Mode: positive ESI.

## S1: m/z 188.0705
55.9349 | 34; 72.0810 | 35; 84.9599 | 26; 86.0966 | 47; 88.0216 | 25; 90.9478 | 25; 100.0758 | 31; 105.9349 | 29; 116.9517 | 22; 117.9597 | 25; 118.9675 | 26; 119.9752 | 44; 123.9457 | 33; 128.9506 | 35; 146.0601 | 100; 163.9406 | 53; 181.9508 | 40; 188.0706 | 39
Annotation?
Tentative composition C11H10NO2+. Possibly formed in the source. Some main peaks are unassigned, so the spectrum may be mixed. RT = 69 s

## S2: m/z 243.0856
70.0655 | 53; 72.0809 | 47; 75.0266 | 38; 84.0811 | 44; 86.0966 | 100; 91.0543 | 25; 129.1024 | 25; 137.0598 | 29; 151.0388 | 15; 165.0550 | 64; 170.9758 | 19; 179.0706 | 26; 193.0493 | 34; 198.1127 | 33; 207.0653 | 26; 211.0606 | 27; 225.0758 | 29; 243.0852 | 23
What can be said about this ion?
Precursor loses H2O to 225.0758, CH4O to 211.0606, 2 H2O to 207.0653, CH2O2 + H2O to 179.0706. Fragments with one fitting formula: 91.0543 C7H7+, 84.0811 C5H10N+, 72.0809 C4H10N+, 70.0655 C4H8N+. RT = 69 s

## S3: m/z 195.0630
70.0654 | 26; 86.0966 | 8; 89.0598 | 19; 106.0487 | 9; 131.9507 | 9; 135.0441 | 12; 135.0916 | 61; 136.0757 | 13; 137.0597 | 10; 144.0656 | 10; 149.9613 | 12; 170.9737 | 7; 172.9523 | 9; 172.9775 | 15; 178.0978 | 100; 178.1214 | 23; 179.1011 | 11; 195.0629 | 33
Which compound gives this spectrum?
Fragments with one fitting formula: 144.0656 C6H10NO3+, 89.0598 C4H9O2+. RT = 69 s

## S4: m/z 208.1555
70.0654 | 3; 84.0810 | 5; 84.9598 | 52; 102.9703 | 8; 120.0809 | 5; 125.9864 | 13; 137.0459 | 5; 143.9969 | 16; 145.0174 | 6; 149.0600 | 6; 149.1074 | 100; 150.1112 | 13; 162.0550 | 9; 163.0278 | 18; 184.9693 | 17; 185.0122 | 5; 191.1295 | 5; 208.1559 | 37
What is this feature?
Tentative composition C10H18N5+. The call may need more than this one scan. RT = 69 s

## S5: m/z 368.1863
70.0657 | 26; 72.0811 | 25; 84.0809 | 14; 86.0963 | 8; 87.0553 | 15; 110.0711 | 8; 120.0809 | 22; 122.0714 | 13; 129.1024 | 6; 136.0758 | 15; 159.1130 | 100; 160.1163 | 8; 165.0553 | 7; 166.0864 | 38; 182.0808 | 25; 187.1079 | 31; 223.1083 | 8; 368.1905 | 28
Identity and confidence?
Fragments with one fitting formula: 120.0809 C8H10N+, 87.0553 C3H7N2O+, 86.0963 C5H12N+, 84.0809 C5H10N+, 72.0811 C4H10N+, 70.0657 C4H8N+. RT = 70 s

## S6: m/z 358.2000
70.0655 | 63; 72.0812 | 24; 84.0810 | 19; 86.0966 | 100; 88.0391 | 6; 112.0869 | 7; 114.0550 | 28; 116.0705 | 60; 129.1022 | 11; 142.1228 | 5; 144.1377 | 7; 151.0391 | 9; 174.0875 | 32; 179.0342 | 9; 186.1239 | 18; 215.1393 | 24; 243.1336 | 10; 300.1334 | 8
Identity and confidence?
Likely formula C16H27N3O6 ([M+H]+, ion C16H28N3O6+). This scan alone may not settle the call. RT = 70 s.
Possible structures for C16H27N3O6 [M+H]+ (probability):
  19% Ile-Glu-Pro, CCC(C)C(N)C(=O)NC(CCC(=O)O)C(=O)N1CCCC1C(=O)O
  5% Leu-Glu-Pro, CC(C)CC(N)C(=O)NC(CCC(=O)O)C(=O)N1CCCC1C(=O)O
  76% other
Assigned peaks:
  70.0655 C4H8N+
  72.0812 C4H10N+
  84.0810 C5H10N+
  86.0966 C5H12N+
  88.0391 C3H6NO2+
  112.0869 C5H10N3+
  114.0550 C5H8NO2+
  116.0705 C5H10NO2+
  129.1022 C6H13N2O+
  142.1228 C8H16NO+
  144.1377 C8H18NO+
  151.0391 C8H7O3+
  174.0875 C6H12N3O3+ (C10H16O3 lost)
  179.0342 C9H7O4+ (C7H21N3O2 lost)
  186.1239 C8H16N3O2+ (C8H12O4 lost)
  215.1393 C10H19N2O3+ (C6H9NO3 lost)
  243.1336 C11H19N2O4+ (C5H9NO2 lost)

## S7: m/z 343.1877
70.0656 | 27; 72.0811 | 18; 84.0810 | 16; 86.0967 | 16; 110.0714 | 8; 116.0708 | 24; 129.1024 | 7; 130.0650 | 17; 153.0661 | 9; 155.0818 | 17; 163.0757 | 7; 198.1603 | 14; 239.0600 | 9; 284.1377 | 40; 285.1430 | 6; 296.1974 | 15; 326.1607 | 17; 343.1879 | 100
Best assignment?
Likely formula C17H22N6O2 ([M+H]+, ion C17H23N6O2+). RT = 70 s.
Possible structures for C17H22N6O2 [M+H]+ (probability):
  50% NC(N)=NCCCC1NC(=O)C(Cc2c[nH]c3ccccc23)NC1=O
  50% other
Assigned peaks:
  70.0656 C4H8N+
  72.0811 C4H10N+
  84.0810 C5H10N+
  86.0967 C5H12N+
  110.0714 C5H8N3+
  116.0708 C5H10NO2+
  129.1024 C6H13N2O+
  130.0650 C9H8N+
  153.0661 C7H9N2O2+ (C10H14N4 lost)
  155.0818 C7H11N2O2+ (C10H12N4 lost)
  163.0757 C10H11O2+ (C7H12N6 lost)
  326.1607 C17H20N5O2+ (NH3 lost)
  343.1879 precursor

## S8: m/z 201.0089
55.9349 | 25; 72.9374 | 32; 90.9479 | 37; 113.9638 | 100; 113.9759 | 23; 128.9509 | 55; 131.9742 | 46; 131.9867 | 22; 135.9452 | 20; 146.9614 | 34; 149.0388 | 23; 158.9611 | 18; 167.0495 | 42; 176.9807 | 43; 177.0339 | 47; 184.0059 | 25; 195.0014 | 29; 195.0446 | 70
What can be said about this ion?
Likely inorganic or metal-containing ion. RT = 70 s

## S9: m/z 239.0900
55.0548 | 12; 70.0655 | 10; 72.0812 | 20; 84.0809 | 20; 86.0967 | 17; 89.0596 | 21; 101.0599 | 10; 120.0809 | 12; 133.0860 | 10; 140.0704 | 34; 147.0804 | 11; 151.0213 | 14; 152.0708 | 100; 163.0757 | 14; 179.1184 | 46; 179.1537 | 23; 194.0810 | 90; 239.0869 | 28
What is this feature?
Fragments with one fitting formula: 120.0809 C8H10N+, 89.0596 C4H9O2+, 86.0967 C5H12N+, 84.0809 C5H10N+, 72.0812 C4H10N+, 70.0655 C4H8N+, 55.0548 C4H7+. RT = 70 s

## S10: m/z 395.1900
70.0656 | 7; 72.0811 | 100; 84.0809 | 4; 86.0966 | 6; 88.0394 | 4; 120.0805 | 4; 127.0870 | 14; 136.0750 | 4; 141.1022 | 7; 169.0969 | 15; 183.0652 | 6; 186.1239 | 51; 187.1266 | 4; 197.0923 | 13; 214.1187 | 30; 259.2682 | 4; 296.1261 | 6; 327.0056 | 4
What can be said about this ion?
[M+H]+ of C18H26N4O6; a weak lead is Asn-Val-Tyr, CC(C)C(NC(=O)C(N)CC(N)=O)C(=O)NC(Cc1ccc(O)cc1)C(=O)O or something close to it. RT = 71 s.
Possible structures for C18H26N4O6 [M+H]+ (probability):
  52% Asn-Val-Tyr, CC(C)C(NC(=O)C(N)CC(N)=O)C(=O)NC(Cc1ccc(O)cc1)C(=O)O
  4% Val-Asn-Tyr, CC(C)C(N)C(=O)NC(CC(N)=O)C(=O)NC(Cc1ccc(O)cc1)C(=O)O
  44% other
Assigned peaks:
  70.0656 C4H8N+
  72.0811 C4H10N+
  84.0809 C5H10N+
  86.0966 C5H12N+
  127.0870 C6H11N2O+
  141.1022 C7H13N2O+
  169.0969 C8H13N2O2+
  183.0652 C9H11O4+
  186.1239 C8H16N3O2+
  197.0923 C9H13N2O3+ (C9H14N2O3 lost)
  214.1187 C9H16N3O3+ (C9H11NO3 lost)

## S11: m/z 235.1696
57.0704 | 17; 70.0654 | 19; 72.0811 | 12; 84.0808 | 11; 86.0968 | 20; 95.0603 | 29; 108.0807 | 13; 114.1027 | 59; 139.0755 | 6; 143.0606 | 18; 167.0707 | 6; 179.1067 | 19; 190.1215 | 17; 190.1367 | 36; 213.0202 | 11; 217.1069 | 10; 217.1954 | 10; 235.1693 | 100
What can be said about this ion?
Precursor loses C4H8 to 179.1067. Fragments with one fitting formula: 86.0968 C5H12N+, 84.0808 C5H10N+, 72.0811 C4H10N+, 70.0654 C4H8N+, 57.0704 C4H9+. RT = 72 s

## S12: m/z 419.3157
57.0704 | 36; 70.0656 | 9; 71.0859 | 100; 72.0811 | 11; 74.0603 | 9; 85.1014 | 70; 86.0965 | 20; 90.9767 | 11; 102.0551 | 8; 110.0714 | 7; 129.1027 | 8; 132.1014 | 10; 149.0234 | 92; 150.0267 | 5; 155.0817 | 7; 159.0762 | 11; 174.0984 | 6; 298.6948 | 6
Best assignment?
Fragments with one fitting formula: 159.0762 C6H11N2O3+, 102.0551 C4H8NO2+, 86.0965 C5H12N+, 85.1014 C6H13+, 74.0603 C3H8NO+, 72.0811 C4H10N+, 71.0859 C5H11+, 70.0656 C4H8N+, 57.0704 C4H9+. RT = 73 s

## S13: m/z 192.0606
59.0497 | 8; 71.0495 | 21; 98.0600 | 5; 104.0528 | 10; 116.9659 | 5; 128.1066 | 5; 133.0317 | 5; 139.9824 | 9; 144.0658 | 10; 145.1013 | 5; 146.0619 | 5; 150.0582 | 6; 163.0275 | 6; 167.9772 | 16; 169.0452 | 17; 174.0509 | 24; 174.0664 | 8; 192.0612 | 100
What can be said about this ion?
Precursor loses H2O to 174.0509. RT = 73 s

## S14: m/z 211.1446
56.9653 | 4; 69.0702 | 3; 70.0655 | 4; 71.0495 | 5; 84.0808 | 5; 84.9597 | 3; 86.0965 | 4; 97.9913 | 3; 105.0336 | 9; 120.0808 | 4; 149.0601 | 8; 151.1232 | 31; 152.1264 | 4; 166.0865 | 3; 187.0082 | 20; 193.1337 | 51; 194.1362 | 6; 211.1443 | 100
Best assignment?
Tentative composition C11H19N2O2+. RT = 73 s.
Assigned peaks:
  69.0702 C5H9+ (C6H10N2O2 lost)
  70.0655 C4H8N+ (C7H11NO2 lost)
  71.0495 C4H7O+ (C7H12N2O lost)
  84.0808 C5H10N+ (C6H9NO2 lost)
  86.0965 C5H12N+ (C6H7NO2 lost)
  105.0336 C7H5O+ (C4H14N2O lost)
  120.0808 C8H10N+ (C3H9NO2 lost)
  151.1232 C9H15N2+ (C2H4O2 lost)
  166.0865 C9H12NO2+ (C2H7N lost)
  193.1337 C11H17N2O+ (H2O lost)
  211.1443 precursor

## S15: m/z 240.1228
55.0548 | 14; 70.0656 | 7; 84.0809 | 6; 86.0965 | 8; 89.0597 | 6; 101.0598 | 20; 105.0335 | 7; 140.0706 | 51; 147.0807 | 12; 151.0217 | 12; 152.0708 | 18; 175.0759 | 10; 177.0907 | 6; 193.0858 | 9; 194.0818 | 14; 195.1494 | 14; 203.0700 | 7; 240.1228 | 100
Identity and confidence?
Tentative composition C12H18NO4+. RT = 74 s.
Assigned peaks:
  55.0548 C4H7+ (C8H11NO4 lost)
  70.0656 C4H8N+ (C8H10O4 lost)
  84.0809 C5H10N+ (C7H8O4 lost)
  86.0965 C5H12N+ (C7H6O4 lost)
  89.0597 C4H9O2+ (C8H9NO2 lost)
  101.0598 C5H9O2+ (C7H9NO2 lost)
  105.0335 C7H5O+ (C5H13NO3 lost)
  140.0706 C7H10NO2+ (C5H8O2 lost)
  147.0807 C10H11O+ (C2H7NO3 lost)
  152.0708 C8H10NO2+ (C4H8O2 lost)
  175.0759 C11H11O2+ (CH7NO2 lost)
  177.0907 C11H13O2+ (CH5NO2 lost)
  193.0858 C11H13O3+ (CH5NO lost)
  194.0818 C10H12NO3+ (C2H6O lost)
  240.1228 precursor

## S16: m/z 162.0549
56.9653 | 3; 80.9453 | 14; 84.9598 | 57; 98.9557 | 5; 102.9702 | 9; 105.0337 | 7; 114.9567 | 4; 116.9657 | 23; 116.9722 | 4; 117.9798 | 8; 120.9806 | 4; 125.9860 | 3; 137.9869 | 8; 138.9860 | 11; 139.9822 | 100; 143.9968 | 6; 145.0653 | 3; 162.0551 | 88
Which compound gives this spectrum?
Likely magnesium adduct ion: MgC3H12N3OS+. RT = 74 s

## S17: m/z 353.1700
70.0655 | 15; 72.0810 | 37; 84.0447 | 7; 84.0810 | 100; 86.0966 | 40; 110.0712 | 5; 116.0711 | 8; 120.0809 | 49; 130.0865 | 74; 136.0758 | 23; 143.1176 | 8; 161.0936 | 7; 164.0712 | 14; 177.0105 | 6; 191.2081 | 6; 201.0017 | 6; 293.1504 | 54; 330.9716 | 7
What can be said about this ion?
Precursor loses C2H4O2 to 293.1504. Fragments with one fitting formula: 120.0809 C8H10N+, 116.0711 C5H10NO2+, 86.0966 C5H12N+, 84.0810 C5H10N+, 84.0447 C4H6NO+, 72.0810 C4H10N+, 70.0655 C4H8N+. Ranked ion formulas (unconfirmed): C17H25N2O6+ (80% of fragment height). RT = 74 s

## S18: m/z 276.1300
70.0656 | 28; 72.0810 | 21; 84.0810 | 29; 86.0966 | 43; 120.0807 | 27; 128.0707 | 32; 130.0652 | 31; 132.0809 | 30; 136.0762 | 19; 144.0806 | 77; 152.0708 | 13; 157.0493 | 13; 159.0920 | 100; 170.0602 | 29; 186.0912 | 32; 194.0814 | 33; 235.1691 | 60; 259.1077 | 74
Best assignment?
Fragments with one fitting formula: 120.0807 C8H10N+, 86.0966 C5H12N+, 72.0810 C4H10N+, 70.0656 C4H8N+. RT = 74 s

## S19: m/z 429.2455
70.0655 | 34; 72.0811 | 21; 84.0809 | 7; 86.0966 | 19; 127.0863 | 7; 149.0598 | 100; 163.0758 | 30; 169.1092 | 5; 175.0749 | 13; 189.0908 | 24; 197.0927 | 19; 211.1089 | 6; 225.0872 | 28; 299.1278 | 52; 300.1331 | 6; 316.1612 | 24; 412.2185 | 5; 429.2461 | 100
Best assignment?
Fragments with one fitting formula: 86.0966 C5H12N+, 84.0809 C5H10N+, 72.0811 C4H10N+, 70.0655 C4H8N+. RT = 75 s

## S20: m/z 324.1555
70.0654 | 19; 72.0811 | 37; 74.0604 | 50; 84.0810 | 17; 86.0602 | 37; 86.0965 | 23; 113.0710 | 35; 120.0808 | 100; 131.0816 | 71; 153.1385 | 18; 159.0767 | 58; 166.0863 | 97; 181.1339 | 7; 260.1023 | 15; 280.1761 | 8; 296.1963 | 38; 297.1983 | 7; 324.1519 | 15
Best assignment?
[M+H]+ of C15H21N3O5; a weak lead is Gly-Thr-Phe, CC(O)C(NC(=O)CN)C(=O)NC(Cc1ccccc1)C(=O)O or something close to it. Class: Carboxylic acids and derivatives. RT = 75 s.
Possible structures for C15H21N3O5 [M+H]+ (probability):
  60% Gly-Thr-Phe, CC(O)C(NC(=O)CN)C(=O)NC(Cc1ccccc1)C(=O)O
  5% Thr-Gly-Phe, CC(O)C(N)C(=O)NCC(=O)NC(Cc1ccccc1)C(=O)O
  35% other
Assigned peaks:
  70.0654 C4H8N+
  72.0811 C4H10N+
  74.0604 C3H8NO+
  84.0810 C5H10N+
  86.0602 C4H8NO+
  86.0965 C5H12N+
  113.0710 C5H9N2O+
  120.0808 C8H10N+
  131.0816 C5H11N2O2+ (C10H11NO3 lost)
  153.1385 C9H17N2+ (C6H5NO5 lost)
  159.0767 C6H11N2O3+ (C9H11NO2 lost)
  166.0863 C9H12NO2+ (C6H10N2O3 lost)
  181.1339 C10H17N2O+ (C5H5NO4 lost)
  260.1023 C13H14N3O3+ (C2H8O2 lost)
  324.1519 precursor

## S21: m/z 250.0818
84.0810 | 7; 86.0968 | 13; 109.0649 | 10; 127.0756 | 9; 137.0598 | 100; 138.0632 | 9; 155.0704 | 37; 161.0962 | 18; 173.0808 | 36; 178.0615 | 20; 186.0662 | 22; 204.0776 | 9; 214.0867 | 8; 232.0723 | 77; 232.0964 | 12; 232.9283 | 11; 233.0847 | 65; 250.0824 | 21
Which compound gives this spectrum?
Likely formula C11H11N3O4 ([M+H]+, ion C11H12N3O4+). RT = 75 s.
Assigned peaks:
  109.0649 C7H9O+ (C4H3N3O3 lost)
  137.0598 C8H9O2+ (C3H3N3O2 lost)
  155.0704 C8H11O3+ (C3HN3O lost)
  178.0615 C8H8N3O2+ (C3H4O2 lost)
  186.0662 C10H8N3O+ (CH2O2 + H2O lost)
  204.0776 C10H10N3O2+ (CH2O2 lost)
  232.0723 C11H10N3O3+ (H2O lost)
  250.0824 precursor

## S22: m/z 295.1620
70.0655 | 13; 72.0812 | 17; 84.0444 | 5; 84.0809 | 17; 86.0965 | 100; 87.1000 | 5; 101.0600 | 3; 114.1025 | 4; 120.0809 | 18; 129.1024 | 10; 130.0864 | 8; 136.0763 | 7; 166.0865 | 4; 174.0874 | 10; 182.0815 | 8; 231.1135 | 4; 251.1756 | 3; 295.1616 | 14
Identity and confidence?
Fragments with one fitting formula: 86.0965 C5H12N+, 84.0809 C5H10N+, 72.0812 C4H10N+, 70.0655 C4H8N+. RT = 76 s

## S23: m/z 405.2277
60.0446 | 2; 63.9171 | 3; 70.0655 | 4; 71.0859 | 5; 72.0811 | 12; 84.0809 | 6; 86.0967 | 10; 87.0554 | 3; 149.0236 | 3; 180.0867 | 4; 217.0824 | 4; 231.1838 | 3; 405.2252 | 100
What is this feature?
Fragments with one fitting formula: 87.0554 C3H7N2O+, 86.0967 C5H12N+, 84.0809 C5H10N+, 72.0811 C4H10N+, 71.0859 C5H11+, 70.0655 C4H8N+, 60.0446 C2H6NO+. RT = 77 s

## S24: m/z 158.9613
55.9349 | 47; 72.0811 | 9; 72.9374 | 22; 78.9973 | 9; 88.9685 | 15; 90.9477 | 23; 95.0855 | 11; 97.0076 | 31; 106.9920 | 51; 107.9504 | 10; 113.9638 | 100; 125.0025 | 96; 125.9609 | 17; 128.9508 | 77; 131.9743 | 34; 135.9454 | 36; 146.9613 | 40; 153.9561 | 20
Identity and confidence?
Likely inorganic or metal-containing ion. RT = 77 s

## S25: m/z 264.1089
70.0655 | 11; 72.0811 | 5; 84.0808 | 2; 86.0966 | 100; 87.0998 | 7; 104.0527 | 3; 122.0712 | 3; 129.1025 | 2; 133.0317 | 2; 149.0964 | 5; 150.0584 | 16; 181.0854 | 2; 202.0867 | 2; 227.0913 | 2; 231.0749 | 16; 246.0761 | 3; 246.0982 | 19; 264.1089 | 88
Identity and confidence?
Tentative composition C11H14N5O3+. This scan alone may not settle the call. RT = 77 s

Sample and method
Organism: Rattus norvegicus
MS platform: Q Exactive
Study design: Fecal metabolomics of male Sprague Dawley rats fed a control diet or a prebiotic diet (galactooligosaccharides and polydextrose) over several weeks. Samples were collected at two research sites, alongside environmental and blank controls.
Material: feces
Study: ONR RatStudy
Accession: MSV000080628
